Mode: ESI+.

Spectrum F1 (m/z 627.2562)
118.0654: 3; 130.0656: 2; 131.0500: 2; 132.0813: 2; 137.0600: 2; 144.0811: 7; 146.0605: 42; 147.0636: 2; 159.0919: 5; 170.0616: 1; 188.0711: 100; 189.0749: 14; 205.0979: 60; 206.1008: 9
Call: Low-mass fragments fit 146.0605 C9H8NO+, 144.0811 C10H10N+. Retention 157 s.

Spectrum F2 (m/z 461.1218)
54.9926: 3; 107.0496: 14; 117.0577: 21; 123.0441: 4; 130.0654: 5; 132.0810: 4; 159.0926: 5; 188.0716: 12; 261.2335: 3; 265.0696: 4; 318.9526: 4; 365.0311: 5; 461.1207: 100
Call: Low-mass fragments fit 159.0926 C10H11N2+, 130.0654 C9H8N+, 107.0496 C7H7O+. Often a marker: 159.0926 (tryptophan immonium), 130.0654 (indole methylene); isomers are possible. Retention 158 s.

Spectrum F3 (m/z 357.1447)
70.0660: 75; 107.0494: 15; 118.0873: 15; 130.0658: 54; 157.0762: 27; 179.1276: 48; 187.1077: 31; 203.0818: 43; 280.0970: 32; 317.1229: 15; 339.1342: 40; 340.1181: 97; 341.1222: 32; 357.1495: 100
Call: Precursor loses NH3 to 340.1181, H2O to 339.1342. Low-mass fragments fit 130.0658 C9H8N+, 118.0873 C5H12NO2+, 107.0494 C7H7O+, 70.0660 C4H8N+. Often a marker: 130.0658 (indole methylene), 70.0660 (proline immonium); isomers are possible. Retention 159 s.

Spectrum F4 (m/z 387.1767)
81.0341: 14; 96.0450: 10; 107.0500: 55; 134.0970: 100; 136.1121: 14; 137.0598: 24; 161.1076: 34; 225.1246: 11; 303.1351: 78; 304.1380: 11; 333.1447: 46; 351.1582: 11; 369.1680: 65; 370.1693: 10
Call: Ion formula probably C17H27N2O8+. Confidence 0.61. Retention 159 s.
Peak formulas, by exact mass: 369.1680 C17H25N2O7+ loss of H2O; 303.1351 C16H19N2O4+ loss of CH8O4; 225.1246 C11H17N2O3+ loss of C6H10O5; 161.1076 C10H13N2+; 137.0598 C8H9O2+; 136.1121 C9H14N+; 134.0970 C9H12N+; 107.0500 C7H7O+; 96.0450 C5H6NO+; 81.0341 C5H5O+

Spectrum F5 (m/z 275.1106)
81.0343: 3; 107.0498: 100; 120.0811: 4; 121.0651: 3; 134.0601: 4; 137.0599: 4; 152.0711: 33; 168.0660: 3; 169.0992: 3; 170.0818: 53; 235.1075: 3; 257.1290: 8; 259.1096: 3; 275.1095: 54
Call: Low-mass fragments fit 170.0818 C8H12NO3+, 152.0711 C8H10NO2+, 107.0498 C7H7O+. Retention 160 s.

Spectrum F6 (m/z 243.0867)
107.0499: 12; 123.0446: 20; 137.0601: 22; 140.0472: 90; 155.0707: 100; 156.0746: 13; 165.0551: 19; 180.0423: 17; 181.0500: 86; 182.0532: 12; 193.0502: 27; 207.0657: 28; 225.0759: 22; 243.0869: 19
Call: [M+H]+ of C11H14O6; a weak lead is 2,3-dihydroxy-1-(4-hydroxy-3,5-dimethoxyphenyl)propan-1-one, COc1cc(C(=O)C(O)CO)cc(OC)c1O or something close to it. Likely class: Organooxygen compounds. Confidence 0.52. Retention 162 s.
Possible structures for C11H14O6 [M+H]+ (probability): 2,3-dihydroxy-1-(4-hydroxy-3,5-dimethoxyphenyl)propan-1-one, COc1cc(C(=O)C(O)CO)cc(OC)c1O (0.29); methyl 2-hydroxy-2-(4-hydroxy-3,5-dimethoxyphenyl)acetate, COC(=O)C(O)c1cc(OC)c(O)c(OC)c1 (0.04); something else (0.67)
Peak formulas, by exact mass: 243.0869 C11H15O6+ (precursor); 207.0657 C11H11O4+ loss of 2 H2O; 193.0502 C10H9O4+ loss of CH6O2; 181.0500 C9H9O4+ loss of C2H6O2; 180.0423 C9H8O4+•; 165.0551 C9H9O3+ loss of C2H6O3; 155.0707 C8H11O3+ loss of C3H4O3; 140.0472 C7H8O3+•; 137.0601 C8H9O2+ loss of C3H6O4; 123.0446 C7H7O2+ loss of C4H8O4; 107.0499 C7H7O+ loss of C4H8O5

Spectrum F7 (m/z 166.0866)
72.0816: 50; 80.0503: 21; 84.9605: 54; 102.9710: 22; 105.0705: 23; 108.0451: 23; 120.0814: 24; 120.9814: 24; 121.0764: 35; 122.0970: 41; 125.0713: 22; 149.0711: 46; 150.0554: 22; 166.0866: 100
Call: Likely formula C9H11NO2 ([M+H]+, ion C9H12NO2+). Retention 162 s.

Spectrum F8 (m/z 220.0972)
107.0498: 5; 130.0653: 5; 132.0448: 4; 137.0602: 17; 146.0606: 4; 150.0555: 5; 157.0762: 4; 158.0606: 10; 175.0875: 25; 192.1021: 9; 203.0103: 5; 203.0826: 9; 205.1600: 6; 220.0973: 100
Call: Composition C12H14NO3+; not identified further. Confidence 0.98. Retention 163 s.
Peak formulas, by exact mass: 220.0973 C12H14NO3+ (precursor); 192.1021 C11H14NO2+ loss of CO; 158.0606 C10H8NO+ loss of C2H6O2; 150.0555 C8H8NO2+ loss of C4H6O; 146.0606 C9H8NO+ loss of C3H6O2; 137.0602 C8H9O2+ loss of C4H5NO; 132.0448 C8H6NO+ loss of C4H8O2; 130.0653 C9H8N+ loss of C3H6O3; 107.0498 C7H7O+ loss of C5H7NO2

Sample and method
Species: Cyrtopodium glutiniferum
Mass spectrometer: Q Exactive Plus
Preparation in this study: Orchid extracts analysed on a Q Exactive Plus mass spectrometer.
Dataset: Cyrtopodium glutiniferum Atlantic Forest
